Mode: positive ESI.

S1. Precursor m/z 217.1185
61.040   4; 70.066   17 (C4H8N+); 72.081   37 (C4H10N+); 74.060   34 (C3H8NO+); 84.045   4 (C4H6NO+); 95.050   4 (C6H7O+); 97.065   7 (C6H9O+); 99.045   8 (C5H7O2+); 99.055   13 (C4H7N2O+); 101.043   3; 114.056   3; 116.071   100 (C5H10NO2+); 118.087   3; 138.092   4 (C8H12NO+); 139.076   7 (C8H11O2+); 141.066   4 (C6H9N2O2+); 156.104   3; 174.992   7; 181.099   4; 193.003   3; 199.108   5 (C9H15N2O3+); 217.120   21 (C9H17N2O4+ (precursor))
ID: Likely H-thr-pro-oh, CC(O)C(N)C(=O)N1CCCC1C(=O)O or a close isomer (C9H16N2O4, [M+H]+). Class: Carboxylic acids and derivatives. Confidence 0.81. Retention time: 0.4 min.
Structure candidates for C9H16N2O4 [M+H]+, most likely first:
H-thr-pro-oh, CC(O)C(N)C(=O)N1CCCC1C(=O)O (0.81)
something else (0.19)

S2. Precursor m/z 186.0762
85.029   13 (C4H5O2+); 86.060   100 (C4H8NO+); 114.055   75 (C5H8NO2+); 122.068   3; 123.080   2; 125.060   4; 126.055   2; 126.063   9; 126.091   2; 127.095   4; 140.079   3; 151.076   2; 186.076   4 (C8H12NO4+ (precursor))
ID: Ion C8H12NO4+, likely [M+H]+ of C8H11NO4; structure open. Confidence 0.72. Retention time: 0.7 min.

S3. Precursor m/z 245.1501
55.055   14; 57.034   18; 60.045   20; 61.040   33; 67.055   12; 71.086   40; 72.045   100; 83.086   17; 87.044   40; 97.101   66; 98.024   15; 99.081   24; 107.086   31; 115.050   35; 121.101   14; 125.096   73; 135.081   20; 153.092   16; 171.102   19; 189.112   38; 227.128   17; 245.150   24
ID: Small ions: 171.102 C9H15O3+, 153.092 C9H13O2+, 135.081 C9H11O+, 125.096 C8H13O+, 121.101 C9H13+, 115.050 C4H7N2O2+, 107.086 C8H11+, 99.081 C6H11O+, 98.024 C4H4NO2+, 97.101 C7H13+, 87.044 C4H7O2+, 83.086 C6H11+, 72.045 C3H6NO+, 71.086 C5H11+, 67.055 C5H7+. Formula candidates: C11H21N2O4+ 0.43. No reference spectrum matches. Retention time: 2.8 min.

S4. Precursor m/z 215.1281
67.055   11 (C5H7+); 79.055   5 (C6H7+); 81.070   15 (C6H9+); 83.086   5 (C6H11+); 91.054   20 (C7H7+); 93.070   8 (C7H9+); 95.086   16 (C7H11+); 97.065   6 (C6H9O+); 105.070   14 (C8H9+); 107.086   13 (C8H11+); 109.102   25 (C8H13+); 119.086   6 (C9H11+); 123.080   14; 133.101   100 (C10H13+); 151.075   10 (C9H11O2+); 151.112   50 (C10H15O+); 155.107   7 (C9H15O2+); 157.101   6; 161.096   20 (C11H13O+); 179.107   10 (C11H15O2+); 197.118   10 (C11H17O3+); 215.128   79 (C11H19O4+ (precursor))
ID: Tentatively the lipid FA 11:2;O2 (C11H18O4, [M+H]+). Confidence 0.59. Retention time: 3.2 min.

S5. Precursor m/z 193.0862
81.070   7 (C6H9+); 91.054   4; 93.070   15 (C7H9+); 95.086   7 (C7H11+); 105.070   21 (C8H9+); 107.086   25 (C8H11+); 109.101   3; 115.055   3; 119.086   20 (C9H11+); 123.081   4; 123.117   5; 133.065   25 (C9H9O+); 133.101   38; 135.081   5 (C9H11O+); 135.117   100; 137.096   5 (C9H13O+); 147.117   8; 151.112   3; 161.060   31 (C10H9O2+); 175.113   4; 175.148   37; 193.086   7 (C11H13O3+ (precursor))
ID: The ion is C11H13O3+. Confidence 1.00. Retention time: 3.6 min.

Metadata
Organism or sample type: Homo sapiens
Instrument: Q Exactive
Material: skin swab
Data set: Pharm vs Control Skin study
Tags: Skin, Metabolomics, Drugs
